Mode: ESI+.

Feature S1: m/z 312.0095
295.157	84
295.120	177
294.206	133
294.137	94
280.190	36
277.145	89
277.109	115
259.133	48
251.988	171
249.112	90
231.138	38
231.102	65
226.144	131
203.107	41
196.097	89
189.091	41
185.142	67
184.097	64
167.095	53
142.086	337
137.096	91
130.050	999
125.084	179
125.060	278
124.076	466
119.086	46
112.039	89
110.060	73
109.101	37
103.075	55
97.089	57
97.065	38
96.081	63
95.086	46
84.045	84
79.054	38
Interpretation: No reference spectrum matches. Formula: undetermined. Neutral losses: C2H4O2 to 251.988. Fragments with one fitting formula: 110.060 C6H8NO+, 103.075 C5H11O2+, 96.081 C6H10N+, 84.045 C4H6NO+. RT 4.9 min.

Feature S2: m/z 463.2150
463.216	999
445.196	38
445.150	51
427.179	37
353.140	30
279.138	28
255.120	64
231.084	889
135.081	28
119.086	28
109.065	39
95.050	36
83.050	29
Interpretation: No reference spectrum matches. Ranked ion formulas (unconfirmed): C25H35O6S+ (74% of fragment height). RT 5.0 min.

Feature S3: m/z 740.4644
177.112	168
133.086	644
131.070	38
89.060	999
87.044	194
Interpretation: Likely HO-PEG16-OH, OCCOCCOCCOCCOCCOCCOCCOCCOCCOCCOCCOCCOCCOCCOCCOCCO (C32H66O17, [M+NH4]+). RT 5.0 min.
Possible structures for C32H66O17 [M+NH4]+ (probability): HO-PEG16-OH, OCCOCCOCCOCCOCCOCCOCCOCCOCCOCCOCCOCCOCCOCCOCCOCCO (0.83) | something else (0.17)
Assigned peaks: 177.112: C8H17O4+ (piece *CCOCCOCCOCCO) | 133.086: C6H13O3+ (piece *CCOCCOCCO) | 89.060: C4H9O2+ (piece *CCOCCO) | 87.044: C4H7O2+

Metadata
Source given for the study: environmental samples
Acquired on: Q Exactive
Time: initial
Setting: dark incubation experiment
Extract: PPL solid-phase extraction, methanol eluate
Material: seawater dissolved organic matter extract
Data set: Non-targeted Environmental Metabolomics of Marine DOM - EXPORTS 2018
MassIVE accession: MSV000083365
